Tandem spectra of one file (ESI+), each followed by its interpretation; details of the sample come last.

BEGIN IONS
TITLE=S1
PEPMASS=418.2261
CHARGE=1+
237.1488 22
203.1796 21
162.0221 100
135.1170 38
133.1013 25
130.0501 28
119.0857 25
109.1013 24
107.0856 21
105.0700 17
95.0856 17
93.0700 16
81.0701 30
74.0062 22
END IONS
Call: C20H36NO6S+; most likely C20H35NO6S as [M+H]+. No structure assigned. (p = 0.89). Retention time: 3.1 min.
Chance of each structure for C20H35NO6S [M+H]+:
- CC(=O)NC(CS(=O)CC=C(C)CCC=C(C)CCC(O)C(C)(C)O)C(=O)O (in silico), p=0.15
- something else, p=0.85

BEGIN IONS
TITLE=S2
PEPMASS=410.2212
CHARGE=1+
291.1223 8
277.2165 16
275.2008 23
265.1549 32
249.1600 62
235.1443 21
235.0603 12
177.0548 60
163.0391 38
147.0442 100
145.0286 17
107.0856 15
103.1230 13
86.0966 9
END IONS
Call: Low-mass fragments fit 107.0856 C8H11+, 103.1230 C5H15N2+, 86.0966 C5H12N+. Retention time: 3.1 min.

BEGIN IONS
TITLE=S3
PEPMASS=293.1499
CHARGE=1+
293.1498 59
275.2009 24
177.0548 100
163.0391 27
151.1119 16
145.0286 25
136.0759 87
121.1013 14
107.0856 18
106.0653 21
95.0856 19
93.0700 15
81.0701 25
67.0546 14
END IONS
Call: Assigned ions: 177.0548 C10H9O3+, 163.0391 C9H7O3+, 136.0759 C8H10NO+. Best ion formula, uncertain: C15H21N2O4+. (p = 0.53). Retention time: 3.1 min.

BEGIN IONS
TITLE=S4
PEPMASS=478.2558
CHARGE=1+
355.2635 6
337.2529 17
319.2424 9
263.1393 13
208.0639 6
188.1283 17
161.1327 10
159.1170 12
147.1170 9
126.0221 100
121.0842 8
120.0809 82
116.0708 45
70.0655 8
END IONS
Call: C24H36N3O7+; most likely C24H35N3O7 as [M+H]+. No structure assigned. Likely class: Carboxylic acids and derivatives. A better scan would help confirm this. (p = 0.91). Retention time: 3.1 min.

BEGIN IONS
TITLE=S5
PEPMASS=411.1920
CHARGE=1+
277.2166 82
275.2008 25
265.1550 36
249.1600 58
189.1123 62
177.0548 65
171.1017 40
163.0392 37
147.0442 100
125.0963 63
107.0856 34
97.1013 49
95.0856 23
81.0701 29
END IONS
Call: C23H27N2O5+; most likely C23H26N2O5 as [M+H]+. No structure assigned. (p = 0.77). Retention time: 3.1 min.
Chance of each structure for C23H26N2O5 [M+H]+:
- COc1cc(C=CC(=O)NCCCCNC(=O)C=Cc2ccc(O)cc2)ccc1O, p=0.35
- Coumaroyl feruloylputrescine, COc1cc(C=CC(=O)N(CCCCN)C(=O)C=Cc2ccc(O)cc2)ccc1O, p=0.08
- something else, p=0.57

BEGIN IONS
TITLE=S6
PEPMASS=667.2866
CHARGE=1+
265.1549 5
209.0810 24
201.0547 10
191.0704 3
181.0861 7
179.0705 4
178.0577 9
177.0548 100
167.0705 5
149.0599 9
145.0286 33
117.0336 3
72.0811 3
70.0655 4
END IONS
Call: Best ion formula, uncertain: C35H43N2O11+. (p = 0.75). Retention time: 3.1 min.

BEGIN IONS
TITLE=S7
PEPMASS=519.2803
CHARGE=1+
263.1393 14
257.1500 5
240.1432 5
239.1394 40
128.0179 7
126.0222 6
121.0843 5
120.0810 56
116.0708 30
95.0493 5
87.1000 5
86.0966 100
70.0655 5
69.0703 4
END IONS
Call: Best ion formula, uncertain: C26H39N4O7+. Likely class: Carboxylic acids and derivatives. (p = 0.80). Retention time: 3.1 min.

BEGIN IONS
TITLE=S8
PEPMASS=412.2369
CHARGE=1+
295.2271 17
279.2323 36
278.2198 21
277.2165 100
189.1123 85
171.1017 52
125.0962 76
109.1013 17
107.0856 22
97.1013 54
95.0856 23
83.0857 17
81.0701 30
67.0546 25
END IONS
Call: Best ion formula, uncertain: C18H38NO7S+. A better scan would help confirm this. (p = 0.71). Retention time: 3.2 min.

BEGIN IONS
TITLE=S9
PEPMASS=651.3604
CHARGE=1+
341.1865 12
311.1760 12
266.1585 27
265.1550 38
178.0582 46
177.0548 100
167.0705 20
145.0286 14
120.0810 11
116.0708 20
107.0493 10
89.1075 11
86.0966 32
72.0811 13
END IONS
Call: Low-mass fragments fit 167.0705 C9H11O3+, 120.0810 C8H10N+, 116.0708 C5H10NO2+, 107.0493 C7H7O+, 89.1075 C4H13N2+, 86.0966 C5H12N+, 72.0811 C4H10N+. Ranked ion formulas (unconfirmed): C32H51N4O10+ (100% of fragment height). Retention time: 3.2 min.

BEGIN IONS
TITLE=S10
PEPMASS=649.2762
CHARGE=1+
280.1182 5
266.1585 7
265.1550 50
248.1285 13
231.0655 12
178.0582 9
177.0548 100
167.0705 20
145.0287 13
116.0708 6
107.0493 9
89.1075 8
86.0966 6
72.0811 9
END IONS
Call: Fragments: 265.1550 C14H21N2O3+, 248.1285 C14H18NO3+, 231.0655 C13H11O4+, 177.0548 C10H9O3+, 167.0705 C9H11O3+, 145.0287 C9H5O2+. Best ion formula, uncertain: C35H41N2O10+. (p = 0.82). Retention time: 3.2 min.

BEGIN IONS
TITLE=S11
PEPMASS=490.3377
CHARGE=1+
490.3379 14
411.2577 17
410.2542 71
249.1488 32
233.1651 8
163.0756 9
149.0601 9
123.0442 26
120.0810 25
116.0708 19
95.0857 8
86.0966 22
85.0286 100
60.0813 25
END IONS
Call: Tentatively the lipid CAR 18:1;O4 (C25H47NO8, [M+H]+). (p = 0.90). Retention time: 3.2 min.

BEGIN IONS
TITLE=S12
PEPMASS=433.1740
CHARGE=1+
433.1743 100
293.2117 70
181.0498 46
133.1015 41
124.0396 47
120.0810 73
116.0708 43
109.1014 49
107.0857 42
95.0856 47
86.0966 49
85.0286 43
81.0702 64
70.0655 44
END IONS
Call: Tentatively COc1cc(C=CC(=O)NCCCCNC(=O)C=Cc2ccc(O)cc2)ccc1O (C23H26N2O5, [M+Na]+). Likely class: Cinnamic acids and derivatives. This ion alone may not settle the call. (p = 0.66). Retention time: 3.2 min.

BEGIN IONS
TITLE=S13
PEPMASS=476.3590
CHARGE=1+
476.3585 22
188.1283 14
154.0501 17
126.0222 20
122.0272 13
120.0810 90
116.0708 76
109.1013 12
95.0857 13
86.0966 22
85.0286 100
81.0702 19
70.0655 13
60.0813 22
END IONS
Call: Tentatively the lipid CAR 18:0;O3 (C25H49NO7, [M+H]+). A better scan would help confirm this. (p = 0.76). Retention time: 3.2 min.

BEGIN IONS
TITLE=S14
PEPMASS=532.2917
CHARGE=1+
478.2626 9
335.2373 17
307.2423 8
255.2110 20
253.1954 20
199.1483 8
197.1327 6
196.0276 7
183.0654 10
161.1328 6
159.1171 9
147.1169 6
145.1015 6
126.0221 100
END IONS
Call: Low-mass fragments fit 161.1328 C12H17+, 159.1171 C12H15+, 147.1169 C11H15+, 145.1015 C11H13+. Retention time: 3.2 min.

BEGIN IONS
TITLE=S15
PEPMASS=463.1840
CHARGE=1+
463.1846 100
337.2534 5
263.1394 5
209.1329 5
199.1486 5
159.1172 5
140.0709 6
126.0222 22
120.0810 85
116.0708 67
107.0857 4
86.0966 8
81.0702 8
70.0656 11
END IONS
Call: [M+Na]+ of C24H28N2O6, probably Diferuloyl putrescine, COc1cc(C=CC(=O)NCCCCNC(=O)C=Cc2ccc(O)c(OC)c2)ccc1O. Likely class: Cinnamic acids and derivatives. This ion alone may not settle the call. (p = 0.84). Retention time: 3.2 min.

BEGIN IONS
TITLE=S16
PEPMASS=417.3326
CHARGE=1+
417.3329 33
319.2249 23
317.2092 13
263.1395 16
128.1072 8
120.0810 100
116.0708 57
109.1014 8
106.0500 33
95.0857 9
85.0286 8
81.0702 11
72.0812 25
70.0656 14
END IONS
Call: Ion formula C22H45N2O5+; adduct and structure open. A better scan would help confirm this. (p = 0.97). Retention time: 3.3 min.

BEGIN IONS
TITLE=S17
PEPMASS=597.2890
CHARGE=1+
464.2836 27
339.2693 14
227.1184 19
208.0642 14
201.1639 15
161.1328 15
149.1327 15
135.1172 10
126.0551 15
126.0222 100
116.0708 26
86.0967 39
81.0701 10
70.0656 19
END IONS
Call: [M+NH4]+ of C26H45NO9S2; probably Taurochenodeoxycholic acid 3-sulfate, CC(CCC(=O)NCCS(=O)(=O)O)C1CCC2C3C(O)CC4CC(OS(=O)(=O)O)CCC4(C)C3CCC12C or a near isomer. Likely class: Steroids and steroid derivatives. (p = 0.73). Retention time: 3.3 min.
Chance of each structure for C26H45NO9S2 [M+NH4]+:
- Taurochenodeoxycholic acid 3-sulfate, CC(CCC(=O)NCCS(=O)(=O)O)C1CCC2C3C(O)CC4CC(OS(=O)(=O)O)CCC4(C)C3CCC12C, p=0.36
- Taurochenodeoxycholic acid 7-sulfate, CC(CCC(=O)NCCS(=O)(=O)O)C1CCC2C3C(OS(=O)(=O)O)CC4CC(O)CCC4(C)C3CCC12C, p=0.13
- taurodeoxycholic acid 3-sulfate, CC(CCC(=O)NCCS(=O)(=O)O)C1CCC2C3CCC4CC(OS(=O)(=O)O)CCC4(C)C3CC(O)C12C, p=0.05
- something else, p=0.46

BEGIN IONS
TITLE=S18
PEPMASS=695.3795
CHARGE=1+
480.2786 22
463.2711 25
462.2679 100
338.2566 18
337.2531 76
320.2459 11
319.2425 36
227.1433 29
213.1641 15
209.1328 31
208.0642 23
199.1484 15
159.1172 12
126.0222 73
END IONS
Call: Peaks explained: 227.1433 C16H19O+, 208.0642 C7H14NO4S+, 126.0222 C2H8NO3S+. Ion formula C32H59N2O12S+; adduct and structure open. (p = 0.93). Retention time: 3.3 min.

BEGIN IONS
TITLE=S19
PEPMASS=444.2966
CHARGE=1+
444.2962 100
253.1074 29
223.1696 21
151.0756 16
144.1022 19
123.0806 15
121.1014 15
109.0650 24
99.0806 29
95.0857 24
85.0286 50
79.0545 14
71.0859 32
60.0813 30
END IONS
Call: C23H42NO7+; most likely C23H41NO7 as [M+H]+. No structure assigned. Likely class: Fatty Acyls. (p = 0.80). Retention time: 3.3 min.

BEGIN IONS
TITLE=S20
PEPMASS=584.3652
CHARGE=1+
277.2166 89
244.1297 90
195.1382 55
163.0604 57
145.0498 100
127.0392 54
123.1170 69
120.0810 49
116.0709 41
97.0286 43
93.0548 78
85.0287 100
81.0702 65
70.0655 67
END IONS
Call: Best ion formula, uncertain: C27H54NO12+. (p = 0.78). Retention time: 3.3 min.

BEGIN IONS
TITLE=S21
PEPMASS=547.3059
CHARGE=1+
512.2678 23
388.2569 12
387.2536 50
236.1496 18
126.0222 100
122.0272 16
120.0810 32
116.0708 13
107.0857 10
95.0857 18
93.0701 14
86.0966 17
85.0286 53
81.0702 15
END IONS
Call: C26H47N2O8S+; most likely C26H43NO8S as [M+NH4]+. No structure assigned. (p = 0.83). Retention time: 3.3 min.

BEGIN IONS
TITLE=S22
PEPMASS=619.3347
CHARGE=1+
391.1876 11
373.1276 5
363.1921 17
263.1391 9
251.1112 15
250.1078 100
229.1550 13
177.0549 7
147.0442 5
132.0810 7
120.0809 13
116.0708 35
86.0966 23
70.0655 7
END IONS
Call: Low-mass fragments fit 132.0810 C9H10N+, 120.0809 C8H10N+, 116.0708 C5H10NO2+, 86.0966 C5H12N+, 70.0655 C4H8N+. Ranked ion formulas (unconfirmed): C31H47N4O9+ (100% of fragment height). Retention time: 3.3 min.

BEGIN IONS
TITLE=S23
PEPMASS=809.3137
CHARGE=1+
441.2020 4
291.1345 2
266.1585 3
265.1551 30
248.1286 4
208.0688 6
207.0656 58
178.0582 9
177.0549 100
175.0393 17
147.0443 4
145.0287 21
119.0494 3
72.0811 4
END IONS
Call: Best ion formula, uncertain: C41H49N2O15+. (p = 0.85). Retention time: 3.3 min.

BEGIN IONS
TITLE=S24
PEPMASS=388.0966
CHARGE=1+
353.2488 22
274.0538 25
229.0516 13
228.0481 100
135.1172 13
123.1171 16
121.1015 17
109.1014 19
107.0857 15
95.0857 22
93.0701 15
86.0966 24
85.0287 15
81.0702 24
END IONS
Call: Ranked ion formulas (unconfirmed): C18H18N3O5S+ (87% of fragment height). If right, neutral C18H17N3O5S, [M+H]+. Assuming C18H18N3O5S+: assigned ions: 274.0538 C14H12NO3S+, 228.0481 C13H10NOS+, 95.0857 C7H11+, 81.0702 C6H9+. Retention time: 3.3 min.

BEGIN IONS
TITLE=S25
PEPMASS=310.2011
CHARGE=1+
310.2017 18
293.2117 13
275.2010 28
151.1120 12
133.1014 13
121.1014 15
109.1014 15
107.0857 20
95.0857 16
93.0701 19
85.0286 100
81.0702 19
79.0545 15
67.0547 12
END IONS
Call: Best ion formula, uncertain: C17H28NO4+. Likely class: Fatty Acyls. A better scan would help confirm this. (p = 0.88). Retention time: 3.4 min.

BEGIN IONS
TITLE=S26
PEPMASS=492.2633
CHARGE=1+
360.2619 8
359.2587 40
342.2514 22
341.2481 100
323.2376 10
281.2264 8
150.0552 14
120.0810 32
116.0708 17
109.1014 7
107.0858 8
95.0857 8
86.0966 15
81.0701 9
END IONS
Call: Best ion formula, uncertain: C23H42NO8S+. Retention time: 3.4 min.

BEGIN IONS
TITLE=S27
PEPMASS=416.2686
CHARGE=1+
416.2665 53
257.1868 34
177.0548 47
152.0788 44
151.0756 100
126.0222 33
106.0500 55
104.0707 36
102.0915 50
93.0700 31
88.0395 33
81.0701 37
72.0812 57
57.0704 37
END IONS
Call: Low-mass fragments fit 151.0756 C9H11O2+, 106.0500 C3H8NO3+, 104.0707 C4H10NO2+, 102.0915 C5H12NO+, 88.0395 C3H6NO2+, 81.0701 C6H9+, 72.0812 C4H10N+, 57.0704 C4H9+. Retention time: 3.4 min.

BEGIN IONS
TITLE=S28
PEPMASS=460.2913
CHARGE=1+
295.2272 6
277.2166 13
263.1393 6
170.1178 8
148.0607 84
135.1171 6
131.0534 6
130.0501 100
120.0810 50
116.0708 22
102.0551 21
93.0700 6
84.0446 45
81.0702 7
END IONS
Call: Best ion formula, uncertain: C23H42NO8+. (p = 0.54). Retention time: 3.4 min.

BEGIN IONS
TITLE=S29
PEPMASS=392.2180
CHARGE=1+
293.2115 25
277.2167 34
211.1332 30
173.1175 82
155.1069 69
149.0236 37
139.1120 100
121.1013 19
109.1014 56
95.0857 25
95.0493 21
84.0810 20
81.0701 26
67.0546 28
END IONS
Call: Low-mass fragments fit 173.1175 C9H17O3+, 155.1069 C9H15O2+, 139.1120 C9H15O+, 109.1014 C8H13+, 95.0857 C7H11+, 95.0493 C6H7O+, 81.0701 C6H9+, 67.0546 C5H7+. Ranked ion formulas (unconfirmed): C20H30N3O5+ (100% of fragment height). Retention time: 3.4 min.

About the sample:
Source: Mus musculus
Acquired on: Q Exactive
Material: feces
Method: C18 positive mode DDA Q Exactive
Dataset: Maternal Infant Mouse Antibiotics
Accession: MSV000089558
